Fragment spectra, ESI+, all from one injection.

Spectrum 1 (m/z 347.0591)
{"peak_list": [[127.0005,3,"C3H4NaO4+"],[130.0495,2],[148.0604,18],[149.0638,2],[169.0108,4,"C5H6NaO5+"],[171.0271,3,"C5H8NaO5+"],[186.9917,3],[190.9863,3],[205.0016,3],[208.9971,4],[261.0594,3],[271.0420,17,"C9H12NaO8+"],[285.0580,3,"C10H14NaO8+"],[287.0381,5,"C9H12NaO9+"],[303.0683,13,"C10H16NaO9+"],[315.0325,48,"C10H12NaO10+"],[329.0492,3,"C11H14NaO10+"],[347.0589,100,"C11H16NaO11+ precursor"]]}
Assignment: Tentative composition C11H16NaO11+. It comes off at 33 s.

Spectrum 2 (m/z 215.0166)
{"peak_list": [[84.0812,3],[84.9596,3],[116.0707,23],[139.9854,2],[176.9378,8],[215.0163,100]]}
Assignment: Likely inorganic or metal-containing ion. A better scan would help confirm this. It comes off at 36 s.

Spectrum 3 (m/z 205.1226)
{"peak_list": [[91.0543,6,"C7H7+"],[93.0699,38,"C7H9+"],[118.0651,2],[121.0648,100,"C8H9O+"],[144.0809,4],[146.0600,30],[148.1119,7],[159.0917,3],[159.1169,5,"C12H15+"],[188.0706,33],[188.1430,3],[205.1218,17,"C13H17O2+ precursor"]]}
Assignment: Composition C13H17O2+; not identified further. A better scan would help confirm this. It comes off at 80 s.

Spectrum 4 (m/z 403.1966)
{"peak_list": [[83.0494,4,"C5H7O+"],[93.0699,26,"C7H9+"],[121.0648,100,"C8H9O+"],[127.0755,7,"C7H11O2+"],[137.0960,3],[139.0757,4],[149.0963,4,"C10H13O+"],[155.1068,6,"C9H15O2+"],[159.1170,11,"C12H15+"],[177.1275,5,"C12H17O+"],[187.1119,5,"C13H15O+"],[205.1225,53,"C13H17O2+"],[223.1333,14,"C13H19O3+"]]}
Assignment: Likely formula C19H30O9 ([M+H]+, ion C19H31O9+). It comes off at 81 s.

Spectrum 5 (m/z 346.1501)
{"peak_list": [[85.0285,96,"C4H5O2+"],[97.0285,22,"C5H5O2+"],[107.0492,100,"C7H7O+"],[109.0286,5,"C6H5O2+"],[127.0391,37,"C6H7O3+"],[145.0496,49,"C6H9O4+"],[149.0599,28,"C9H9O2+"],[173.0602,5,"C11H9O2+"],[180.0867,11,"C6H14NO5+"],[215.0709,10,"C13H11O3+"],[233.0810,15,"C13H13O4+"],[246.2813,5],[299.8710,5]]}
Assignment: [M+NH4]+ of C15H20O8; a weak lead is O=C(O)CCc1ccc(OC2OC(CO)C(O)C(O)C2O)cc1 or something close to it. It comes off at 84 s.
Ranked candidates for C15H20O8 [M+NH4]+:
  O=C(O)CCc1ccc(OC2OC(CO)C(O)C(O)C2O)cc1, p=0.59
  COC(=O)Cc1ccc(OC2OC(CO)C(O)C(O)C2O)cc1, p=0.11
  Dihydromelilotoside, O=C(O)CCc1ccccc1OC1OC(CO)C(O)C(O)C1O, p=0.04
  other, p=0.26

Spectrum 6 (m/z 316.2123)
{"peak_list": [[86.0968,3],[99.0439,3],[102.0915,3],[115.0392,3],[154.0861,3,"C8H12NO2+"],[159.0653,19,"C7H11O4+"],[176.0918,20,"C7H14NO4+"],[216.1233,84,"C10H18NO4+"],[316.2118,100,"C16H30NO5+ precursor"]]}
Assignment: [M+H]+ of C16H29NO5; best candidate, uncertain: COC(=O)CCC(=O)OCCN1C(C)(C)CC(O)CC1(C)C. It comes off at 91 s.
Ranked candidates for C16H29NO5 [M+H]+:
  COC(=O)CCC(=O)OCCN1C(C)(C)CC(O)CC1(C)C, p=0.64
  C=C(CC(=O)OC)OOCCN1C(C)(C)CC(O)CC1(C)C, p=0.06
  COC(=O)CCC(=O)OCCN1C(C)(C)CCC(O)C1(C)C, p=0.03
  other, p=0.27

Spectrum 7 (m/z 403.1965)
{"peak_list": [[83.0493,4,"C5H7O+"],[91.0542,5,"C7H7+"],[93.0699,25,"C7H9+"],[121.0648,100,"C8H9O+"],[127.0755,7,"C7H11O2+"],[137.0960,2],[139.0752,2],[149.0961,5,"C10H13O+"],[155.1067,4,"C9H15O2+"],[159.1170,13,"C12H15+"],[177.1280,4,"C12H17O+"],[179.1068,2],[187.1116,6,"C13H15O+"],[205.1224,52,"C13H17O2+"],[223.1329,11,"C13H19O3+"]]}
Assignment: Likely formula C19H30O9 ([M+H]+, ion C19H31O9+). It comes off at 91 s.

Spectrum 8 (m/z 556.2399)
{"peak_list": [[85.0286,11,"C4H5O2+"],[91.0543,13,"C7H7+"],[105.0702,11,"C8H9+"],[119.0493,39,"C8H7O+"],[131.0493,80,"C9H7O+"],[133.0286,35,"C8H5O2+"],[133.0647,22,"C9H9O+"],[137.0599,76,"C8H9O2+"],[147.0443,25,"C9H7O2+"],[151.0757,38,"C9H11O2+"],[161.0598,100,"C10H9O2+"],[163.0755,30,"C10H11O2+"],[165.0546,22,"C9H9O3+"],[175.0752,23,"C11H11O2+"],[179.0704,82,"C10H11O3+"],[187.0755,31,"C12H11O2+"],[217.0861,10,"C13H13O3+"],[251.1065,11,"C17H15O2+"],[279.1009,22,"C18H15O3+"],[291.1022,6,"C19H15O3+"],[311.1274,49],[323.1283,11]]}
Assignment: [M+NH4]+ of C26H34O12; a weak lead is COc1cc(C(OC2OC(CO)C(O)C(O)C2O)C(CO)Oc2ccc(C=CCO)cc2OC)ccc1O or something close to it. It comes off at 129 s.
Ranked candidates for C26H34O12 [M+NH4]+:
  Citrusin A, COc1cc(C=CCO)ccc1OC(CO)C(O)c1ccc(OC2OC(CO)C(O)C(O)C2O)c(OC)c1, p=0.30
  COc1ccc(C(OC2OC(CO)C(O)C(O)C2O)C(CO)Oc2ccc(C=CCO)cc2OC)cc1O, p=0.13
  COc1cc(C(OC2OC(CO)C(O)C(O)C2O)C(CO)Oc2ccc(C=CCO)cc2OC)ccc1O, p=0.11
  COc1cc(C(O)C(CO)Oc2ccc(C=CCOC3OC(CO)C(O)C(O)C3O)cc2OC)ccc1O, p=0.07
  COc1cc(C(O)C(COC2OC(CO)C(O)C(O)C2O)Oc2ccc(C=CCO)cc2OC)ccc1O, p=0.07
  other, p=0.32

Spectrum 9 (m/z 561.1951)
{"peak_list": [[100.0107,2],[131.0495,20,"C9H7O+"],[161.0590,3,"C10H9O2+"],[185.0425,3,"C6H10NaO5+"],[185.0578,4,"C10H10NaO2+"],[202.0606,9,"C10H11NaO3+•"],[203.0529,42,"C6H12NaO6+"],[217.0971,2],[271.8126,2],[298.0367,2],[331.0292,4,"C12H11O11+"],[339.8963,2],[361.0370,4,"C11H14NaO12+"],[561.1946,100,"C26H34NaO12+ precursor"]]}
Assignment: [M+Na]+ of C26H34O12; a weak lead is COc1cc(C(OC2OC(CO)C(O)C(O)C2O)C(CO)Oc2ccc(C=CCO)cc2OC)ccc1O or something close to it. It comes off at 130 s.
Ranked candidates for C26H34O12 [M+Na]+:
  COc1cc(C(OC2OC(CO)C(O)C(O)C2O)C(CO)Oc2ccc(C=CCO)cc2OC)ccc1O, p=0.24
  COc1ccc(C(OC2OC(CO)C(O)C(O)C2O)C(CO)Oc2ccc(C=CCO)cc2OC)cc1O, p=0.03
  other, p=0.73

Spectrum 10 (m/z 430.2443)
{"peak_list": [[86.0963,3],[87.0443,3],[109.0648,3],[121.0647,6,"C8H9O+"],[137.0960,32,"C9H13O+"],[163.1117,3],[189.1269,3],[195.2250,3],[223.1330,100,"C13H19O3+"],[223.8567,3],[423.1366,3]]}
Assignment: Tentative composition C21H36NO8+. It comes off at 138 s.

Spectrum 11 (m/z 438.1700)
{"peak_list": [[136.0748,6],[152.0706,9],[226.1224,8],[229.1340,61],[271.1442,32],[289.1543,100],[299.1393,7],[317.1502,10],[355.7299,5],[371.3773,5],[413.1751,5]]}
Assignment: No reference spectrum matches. Ranked ion formulas (unconfirmed): C20H28N3O6S+, score 0.77. The first would be C20H27N3O6S as [M+H]+. Under C20H28N3O6S+: fragments: 317.1502 C17H21N2O4+, 299.1393 C17H19N2O3+, 289.1543 C16H21N2O3+, 271.1442 C16H19N2O2+, 229.1340 C14H17N2O+, 152.0706 C8H10NO2+, 136.0748 C8H10NO+. It comes off at 138 s.

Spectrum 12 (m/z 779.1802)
{"peak_list": [[99.0534,2],[113.0118,2],[124.1010,2],[163.0393,12,"C9H7O3+"],[170.2055,2],[305.0419,11,"C16H10NaO5+"],[335.0509,3],[347.0718,3],[365.0631,3,"C18H14NaO7+"],[387.9981,2],[419.0781,6],[437.0836,34,"C21H18NaO9+"],[455.0938,10,"C21H20NaO10+"],[659.1342,9],[779.1796,100,"C36H36NaO18+ precursor"]]}
Assignment: [M+Na]+ of C36H36O18; a weak lead is Isovitexin 7-O-(6'''-caffeoyl)-glucopyranoside, O=C(C=Cc1ccc(O)c(O)c1)OCC1OC(Oc2cc3oc(-c4ccc(O)cc4)cc(=O)c3c(O)c2C2OC(CO)C(O)C(O)C2O)C(O)C(O)C1O or something close to it. Likely class: Flavonoids. It comes off at 150 s.
Ranked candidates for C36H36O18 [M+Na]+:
  Isovitexin 7-O-(6'''-caffeoyl)-glucopyranoside, O=C(C=Cc1ccc(O)c(O)c1)OCC1OC(Oc2cc3oc(-c4ccc(O)cc4)cc(=O)c3c(O)c2C2OC(CO)C(O)C(O)C2O)C(O)C(O)C1O, p=0.13
  O=C(C=Cc1ccc(O)c(O)c1)OCC1OC(OC2C(c3c(O)cc4oc(-c5ccc(O)cc5)cc(=O)c4c3O)OC(CO)C(O)C2O)C(O)C(O)C1O, p=0.06
  other, p=0.81

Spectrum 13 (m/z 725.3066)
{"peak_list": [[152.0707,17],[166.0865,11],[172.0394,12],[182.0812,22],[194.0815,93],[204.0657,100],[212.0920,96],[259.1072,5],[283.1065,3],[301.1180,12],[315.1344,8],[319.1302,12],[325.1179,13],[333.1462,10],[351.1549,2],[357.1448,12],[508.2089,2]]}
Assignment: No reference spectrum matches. No formula scored well. Fragments with one fitting formula: 166.0865 C9H12NO2+, 152.0707 C8H10NO2+. It comes off at 154 s.

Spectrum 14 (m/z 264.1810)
{"peak_list": [[81.0700,4],[95.0856,4,"C7H11+"],[103.0390,3],[109.1013,83,"C8H13+"],[111.0807,3],[119.0860,8,"C9H11+"],[137.0960,7,"C9H13O+"],[155.1069,25,"C9H15O2+"],[173.1175,52,"C9H17O3+"],[229.1437,100,"C12H21O4+"]]}
Assignment: Tentatively the lipid MG 9:1;O (C12H22O5, [M+NH4]+). It comes off at 160 s.

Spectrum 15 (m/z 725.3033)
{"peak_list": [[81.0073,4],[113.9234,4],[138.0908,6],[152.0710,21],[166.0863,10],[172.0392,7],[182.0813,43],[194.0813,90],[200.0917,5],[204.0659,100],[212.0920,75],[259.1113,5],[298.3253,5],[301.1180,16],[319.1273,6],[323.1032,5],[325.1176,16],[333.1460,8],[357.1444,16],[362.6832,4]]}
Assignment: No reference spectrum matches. Ranked ion formulas (unconfirmed): C36H45N4O12+, score 0.09. Fragments with one fitting formula: 152.0710 C8H10NO2+. It comes off at 161 s.

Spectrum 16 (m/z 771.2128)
{"peak_list": [[117.0339,3],[145.0284,30,"C9H5O2+"],[177.0547,100,"C10H9O3+"],[271.0597,6,"C15H11O5+"],[283.0597,39,"C16H11O5+"],[309.0759,5,"C18H13O5+"],[313.0703,74,"C17H13O6+"],[321.0970,2],[323.0907,4,"C19H15O5+"],[337.0708,38,"C19H13O6+"],[349.0706,4],[351.0852,3],[361.0726,5],[367.0818,18,"C20H15O7+"],[379.0815,14,"C21H15O7+"],[397.0932,11,"C21H17O8+"],[415.1025,18,"C21H19O9+"],[433.1133,19,"C21H21O10+"]]}
Assignment: Tentative composition C37H39O18+. A better scan would help confirm this. It comes off at 166 s.

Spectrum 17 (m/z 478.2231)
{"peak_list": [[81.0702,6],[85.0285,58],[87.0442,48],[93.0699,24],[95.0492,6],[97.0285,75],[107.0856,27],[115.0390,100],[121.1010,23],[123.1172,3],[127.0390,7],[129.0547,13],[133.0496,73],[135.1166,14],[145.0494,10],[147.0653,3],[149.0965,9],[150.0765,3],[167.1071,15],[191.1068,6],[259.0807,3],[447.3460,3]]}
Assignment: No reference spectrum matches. Ranked ion formulas (unconfirmed): C28H32NO6+, score 0.83. Under C28H32NO6+: main product ions: 191.1068 C12H15O2+, 167.1071 C10H15O2+, 149.0965 C10H13O+, 145.0494 C6H9O4+, 135.1166 C10H15+, 133.0496 C5H9O4+, 129.0547 C6H9O3+, 127.0390 C6H7O3+, 121.1010 C9H13+, 115.0390 C5H7O3+, 107.0856 C8H11+, 97.0285 C5H5O2+, 95.0492 C6H7O+, 93.0699 C7H9+, 87.0442 C4H7O2+, 85.0285 C4H5O2+, 81.0702 C6H9+. It comes off at 188 s.

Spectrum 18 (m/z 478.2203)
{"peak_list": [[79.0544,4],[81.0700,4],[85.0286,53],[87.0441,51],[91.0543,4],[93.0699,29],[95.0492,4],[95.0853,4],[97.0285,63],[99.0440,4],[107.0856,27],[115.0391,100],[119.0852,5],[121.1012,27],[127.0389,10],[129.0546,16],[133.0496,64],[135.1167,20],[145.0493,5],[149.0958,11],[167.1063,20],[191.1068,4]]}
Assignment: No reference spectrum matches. Ranked ion formulas (unconfirmed): C21H37NO9P+, score 0.47. Fragments with one fitting formula: 149.0958 C10H13O+, 135.1167 C10H15+, 133.0496 C5H9O4+, 129.0546 C6H9O3+, 127.0389 C6H7O3+, 121.1012 C9H13+, 115.0391 C5H7O3+, 107.0856 C8H11+, 97.0285 C5H5O2+, 93.0699 C7H9+, 87.0441 C4H7O2+, 85.0286 C4H5O2+. It comes off at 189 s.

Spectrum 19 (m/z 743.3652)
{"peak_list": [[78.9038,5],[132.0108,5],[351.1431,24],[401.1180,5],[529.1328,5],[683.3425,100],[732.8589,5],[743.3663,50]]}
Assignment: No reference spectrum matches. Ranked ion formulas (unconfirmed): C40H55O13+, score 0.60. The first would be C40H54O13 as [M+H]+. Under C40H55O13+: fragments: 683.3425 C38H51O11+, 529.1328 C26H25O12+, 401.1180 C28H17O3+, 351.1431 C18H23O7+. Precursor loses C2H4O2 to 683.3425. It comes off at 223 s.

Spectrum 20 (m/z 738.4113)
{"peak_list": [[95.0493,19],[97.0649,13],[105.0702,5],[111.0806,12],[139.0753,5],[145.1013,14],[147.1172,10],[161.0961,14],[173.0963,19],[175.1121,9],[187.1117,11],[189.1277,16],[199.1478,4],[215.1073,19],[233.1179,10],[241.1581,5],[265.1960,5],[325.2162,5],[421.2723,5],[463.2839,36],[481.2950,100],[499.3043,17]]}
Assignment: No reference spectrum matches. No formula scored well. Fragments with one fitting formula: 147.1172 C11H15+, 145.1013 C11H13+, 111.0806 C7H11O+, 97.0649 C6H9O+, 95.0493 C6H7O+. It comes off at 224 s.

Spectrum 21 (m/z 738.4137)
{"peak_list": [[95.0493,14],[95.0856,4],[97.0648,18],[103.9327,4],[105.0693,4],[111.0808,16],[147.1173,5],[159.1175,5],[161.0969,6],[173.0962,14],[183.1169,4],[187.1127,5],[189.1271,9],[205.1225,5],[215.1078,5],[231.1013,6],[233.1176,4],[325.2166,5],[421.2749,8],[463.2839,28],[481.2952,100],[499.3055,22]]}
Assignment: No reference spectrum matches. No formula scored well. Fragments with one fitting formula: 147.1173 C11H15+, 111.0808 C7H11O+, 97.0648 C6H9O+, 95.0493 C6H7O+. It comes off at 224 s.

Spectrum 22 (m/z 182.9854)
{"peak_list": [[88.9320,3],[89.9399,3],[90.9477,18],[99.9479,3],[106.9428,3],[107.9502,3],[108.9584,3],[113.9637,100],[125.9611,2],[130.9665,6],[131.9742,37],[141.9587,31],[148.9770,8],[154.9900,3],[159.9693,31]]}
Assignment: Likely inorganic or metal-containing ion. It comes off at 272 s.

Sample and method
Species: Cucumis melo
Acquired on: Q Exactive
Sample metadata: material: stem 3; treatment: uninoculated control
Dataset: bacterized plants
Tags: Bacterized plants
Accession: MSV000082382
